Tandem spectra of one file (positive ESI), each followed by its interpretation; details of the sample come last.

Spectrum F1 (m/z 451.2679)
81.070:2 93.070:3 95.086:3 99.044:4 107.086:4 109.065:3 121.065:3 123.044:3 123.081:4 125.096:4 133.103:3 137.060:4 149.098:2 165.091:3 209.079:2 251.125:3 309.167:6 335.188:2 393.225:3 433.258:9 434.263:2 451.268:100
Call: Mass differences fit H2O to 433.258. Fragments with one fitting formula: 125.096 C8H13O+, 123.044 C7H7O2+, 121.065 C8H9O+, 109.065 C7H9O+, 107.086 C8H11+, 99.044 C5H7O2+, 95.086 C7H11+, 93.070 C7H9+, 81.070 C6H9+. Candidate ion formulas, none certain: C23H40NaO7+ (score 0.33, explains 87%). RT = 3.9 min

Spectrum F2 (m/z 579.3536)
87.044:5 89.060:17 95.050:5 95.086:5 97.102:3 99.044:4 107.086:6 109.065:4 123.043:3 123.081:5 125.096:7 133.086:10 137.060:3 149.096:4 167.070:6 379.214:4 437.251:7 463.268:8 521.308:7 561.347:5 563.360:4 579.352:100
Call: Ion formula probably C32H51O9+. A better scan would help confirm this. RT = 4.0 min.
Annotated peaks: 87.044 = C4H7O2+; 95.050 = C6H7O+; 95.086 = C7H11+; 97.102 = C7H13+; 99.044 = C5H7O2+; 107.086 = C8H11+; 109.065 = C7H9O+; 125.096 = C8H13O+; 137.060 = C8H9O2+; 149.096 = C10H13O+; 167.070 = C9H11O3+; 463.268 = C26H39O7+ (C6H12O2 lost); 579.352 = precursor

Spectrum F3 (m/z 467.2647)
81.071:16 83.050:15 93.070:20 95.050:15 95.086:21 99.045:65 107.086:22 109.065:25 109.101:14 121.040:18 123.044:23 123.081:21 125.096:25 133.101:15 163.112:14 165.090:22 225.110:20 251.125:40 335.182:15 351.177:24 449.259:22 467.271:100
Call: Fragments with one fitting formula: 133.101 C10H13+, 125.096 C8H13O+, 109.101 C8H13+, 109.065 C7H9O+, 107.086 C8H11+, 99.045 C5H7O2+, 95.086 C7H11+, 95.050 C6H7O+, 93.070 C7H9+, 83.050 C5H7O+, 81.071 C6H9+. RT = 3.9 min

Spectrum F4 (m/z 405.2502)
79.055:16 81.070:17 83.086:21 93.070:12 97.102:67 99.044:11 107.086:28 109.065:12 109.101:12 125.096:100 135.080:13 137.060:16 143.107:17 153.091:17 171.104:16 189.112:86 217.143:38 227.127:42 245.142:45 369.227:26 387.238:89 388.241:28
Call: Ion formula probably C20H37O8+. RT = 3.9 min.
Annotated peaks: 79.055 = C6H7+; 81.070 = C6H9+; 83.086 = C6H11+; 93.070 = C7H9+; 97.102 = C7H13+; 99.044 = C5H7O2+; 107.086 = C8H11+; 109.065 = C7H9O+; 109.101 = C8H13+; 125.096 = C8H13O+; 135.080 = C9H11O+; 137.060 = C8H9O2+; 143.107 = C8H15O2+; 153.091 = C9H13O2+; 189.112 = C9H17O4+; 217.143 = C11H21O4+ (C9H16O4 lost); 227.127 = C12H19O4+ (C8H18O4 lost); 369.227 = C20H33O6+ (2 H2O lost); 387.238 = C20H35O7+ (H2O lost)

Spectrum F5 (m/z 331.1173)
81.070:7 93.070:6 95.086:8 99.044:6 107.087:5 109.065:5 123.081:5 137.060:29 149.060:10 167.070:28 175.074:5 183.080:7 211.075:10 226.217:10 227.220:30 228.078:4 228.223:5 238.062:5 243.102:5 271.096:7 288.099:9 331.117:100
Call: Ion formula probably C18H19O6+. RT = 4.0 min.
Annotated peaks: 81.070 = C6H9+; 93.070 = C7H9+; 95.086 = C7H11+; 99.044 = C5H7O2+; 109.065 = C7H9O+; 137.060 = C8H9O2+ (C10H10O4 lost); 149.060 = C9H9O2+ (C9H10O4 lost); 167.070 = C9H11O3+ (C9H8O3 lost); 183.080 = C13H11O+ (C5H8O5 lost); 211.075 = C14H11O2+ (C4H8O4 lost); 228.078 = C14H12O3+•; 238.062 = C15H10O3+•; 243.102 = C15H15O3+ (C3H4O3 lost); 271.096 = C16H15O4+ (C2H4O2 lost); 288.099 = C16H16O5+•; 331.117 = precursor

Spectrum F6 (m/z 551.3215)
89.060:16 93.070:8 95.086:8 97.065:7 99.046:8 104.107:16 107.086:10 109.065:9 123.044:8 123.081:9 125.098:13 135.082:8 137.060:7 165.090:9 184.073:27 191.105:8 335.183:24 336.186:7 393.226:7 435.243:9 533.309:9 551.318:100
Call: Fragments with one fitting formula: 123.044 C7H7O2+, 109.065 C7H9O+, 107.086 C8H11+, 104.107 C5H14NO+, 97.065 C6H9O+, 95.086 C7H11+, 93.070 C7H9+, 89.060 C4H9O2+. RT = 4.0 min

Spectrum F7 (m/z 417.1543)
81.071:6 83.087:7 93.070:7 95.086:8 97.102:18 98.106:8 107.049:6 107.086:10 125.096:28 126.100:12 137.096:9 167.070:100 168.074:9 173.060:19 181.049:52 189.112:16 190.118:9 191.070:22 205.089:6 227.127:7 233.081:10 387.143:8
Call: Ion formula probably C22H25O8+. RT = 4.0 min.
Annotated peaks: 81.071 = C6H9+; 93.070 = C7H9+; 95.086 = C7H11+; 97.102 = C7H13+; 107.049 = C7H7O+; 107.086 = C8H11+; 125.096 = C8H13O+; 137.096 = C9H13O+; 167.070 = C9H11O3+; 173.060 = C11H9O2+; 181.049 = C9H9O4+; 189.112 = C9H17O4+; 191.070 = C11H11O3+; 227.127 = C12H19O4+ (C10H6O4 lost); 233.081 = C13H13O4+ (C9H12O4 lost); 387.143 = C21H23O7+ (CH2O lost)
Chance of each structure for C22H26O9 [M+H-H2O]+: Ciwujiatone, COc1cc(C(=O)C2COC(c3cc(OC)c(O)c(OC)c3)C2CO)cc(OC)c1O 20%; not listed 80%

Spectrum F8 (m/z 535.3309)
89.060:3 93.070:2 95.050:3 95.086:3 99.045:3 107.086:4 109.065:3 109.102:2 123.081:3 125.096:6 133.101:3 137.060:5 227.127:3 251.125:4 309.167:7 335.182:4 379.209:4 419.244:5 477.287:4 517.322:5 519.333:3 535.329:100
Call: Mass differences fit H2O to 517.322. Fragments with one fitting formula: 133.101 C10H13+, 125.096 C8H13O+, 109.102 C8H13+, 109.065 C7H9O+, 107.086 C8H11+, 99.045 C5H7O2+, 95.086 C7H11+, 95.050 C6H7O+, 93.070 C7H9+, 89.060 C4H9O2+. RT = 4.0 min

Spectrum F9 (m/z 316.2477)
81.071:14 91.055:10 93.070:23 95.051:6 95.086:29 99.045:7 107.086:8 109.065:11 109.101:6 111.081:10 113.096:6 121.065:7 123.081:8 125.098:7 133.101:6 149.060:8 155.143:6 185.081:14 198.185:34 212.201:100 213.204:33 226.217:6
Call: Ion formula probably C17H34NO4+. A better scan would help confirm this. RT = 4.0 min.
Annotated peaks: 81.071 = C6H9+; 91.055 = C7H7+; 93.070 = C7H9+; 95.086 = C7H11+; 99.045 = C5H7O2+; 107.086 = C8H11+; 109.065 = C7H9O+; 109.101 = C8H13+; 111.081 = C7H11O+; 113.096 = C7H13O+; 121.065 = C8H9O+ (C9H25NO3 lost); 133.101 = C10H13+ (C7H21NO4 lost); 149.060 = C9H9O2+ (C8H25NO2 lost); 155.143 = C10H19O+ (C7H15NO3 lost); 198.185 = C12H24NO+ (C5H10O3 lost); 212.201 = C13H26NO+ (C4H8O3 lost); 226.217 = C14H28NO+ (C3H6O3 lost)

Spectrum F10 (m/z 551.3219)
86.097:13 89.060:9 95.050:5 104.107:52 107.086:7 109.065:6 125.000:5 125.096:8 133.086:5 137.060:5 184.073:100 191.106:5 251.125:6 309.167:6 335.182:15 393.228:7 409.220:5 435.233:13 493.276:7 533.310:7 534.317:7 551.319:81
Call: Fragments with one fitting formula: 133.086 C6H13O3+, 125.096 C8H13O+, 109.065 C7H9O+, 107.086 C8H11+, 104.107 C5H14NO+, 89.060 C4H9O2+, 86.097 C5H12N+. RT = 3.9 min

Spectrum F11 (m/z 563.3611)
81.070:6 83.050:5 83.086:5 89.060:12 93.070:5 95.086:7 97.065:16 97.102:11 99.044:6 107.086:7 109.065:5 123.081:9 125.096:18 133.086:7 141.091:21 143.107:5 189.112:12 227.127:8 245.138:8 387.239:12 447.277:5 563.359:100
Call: Fragments with one fitting formula: 143.107 C8H15O2+, 133.086 C6H13O3+, 125.096 C8H13O+, 109.065 C7H9O+, 107.086 C8H11+, 99.044 C5H7O2+, 97.102 C7H13+, 97.065 C6H9O+, 95.086 C7H11+, 93.070 C7H9+, 89.060 C4H9O2+, 83.086 C6H11+, 83.050 C5H7O+, 81.070 C6H9+. RT = 4.1 min

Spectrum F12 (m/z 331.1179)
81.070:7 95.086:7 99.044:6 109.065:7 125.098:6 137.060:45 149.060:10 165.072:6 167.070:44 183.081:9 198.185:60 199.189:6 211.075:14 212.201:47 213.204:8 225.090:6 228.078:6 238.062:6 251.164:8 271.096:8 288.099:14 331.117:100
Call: Ion C18H19O6+, likely [M+H]+ of C18H18O6; structure open. RT = 3.9 min.
Annotated peaks: 81.070 = C6H9+; 95.086 = C7H11+; 99.044 = C5H7O2+; 109.065 = C7H9O+; 137.060 = C8H9O2+ (C10H10O4 lost); 149.060 = C9H9O2+ (C9H10O4 lost); 167.070 = C9H11O3+ (C9H8O3 lost); 183.081 = C13H11O+ (C5H8O5 lost); 211.075 = C14H11O2+ (C4H8O4 lost); 225.090 = C15H13O2+ (C3H6O4 lost); 271.096 = C16H15O4+ (C2H4O2 lost); 288.099 = C16H16O5+•; 331.117 = precursor

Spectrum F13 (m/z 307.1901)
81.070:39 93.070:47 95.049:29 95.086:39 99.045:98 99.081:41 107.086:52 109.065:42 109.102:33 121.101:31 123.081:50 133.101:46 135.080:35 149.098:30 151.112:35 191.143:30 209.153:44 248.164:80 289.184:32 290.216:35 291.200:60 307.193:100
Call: Fragments with one fitting formula: 151.112 C10H15O+, 135.080 C9H11O+, 133.101 C10H13+, 121.101 C9H13+, 109.102 C8H13+, 109.065 C7H9O+, 107.086 C8H11+, 99.081 C6H11O+, 99.045 C5H7O2+, 95.086 C7H11+, 95.049 C6H7O+, 93.070 C7H9+, 81.070 C6H9+. RT = 4.0 min

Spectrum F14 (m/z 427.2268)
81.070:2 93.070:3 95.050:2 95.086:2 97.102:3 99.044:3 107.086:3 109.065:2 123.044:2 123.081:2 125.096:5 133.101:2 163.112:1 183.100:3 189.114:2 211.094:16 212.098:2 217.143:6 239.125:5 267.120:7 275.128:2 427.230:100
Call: Fragments with one fitting formula: 133.101 C10H13+, 125.096 C8H13O+, 123.044 C7H7O2+, 109.065 C7H9O+, 107.086 C8H11+, 99.044 C5H7O2+, 97.102 C7H13+, 95.086 C7H11+, 95.050 C6H7O+, 93.070 C7H9+, 81.070 C6H9+. RT = 3.8 min

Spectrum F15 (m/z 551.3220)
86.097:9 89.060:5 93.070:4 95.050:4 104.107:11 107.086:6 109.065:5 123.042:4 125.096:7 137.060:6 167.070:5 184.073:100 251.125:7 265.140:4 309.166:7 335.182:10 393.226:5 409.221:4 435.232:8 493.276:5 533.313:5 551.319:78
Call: Fragments with one fitting formula: 125.096 C8H13O+, 107.086 C8H11+, 104.107 C5H14NO+, 89.060 C4H9O2+, 86.097 C5H12N+. RT = 3.8 min

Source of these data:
Organism: Homo sapiens
Instrument: Q Exactive
Material: skin swab
Project: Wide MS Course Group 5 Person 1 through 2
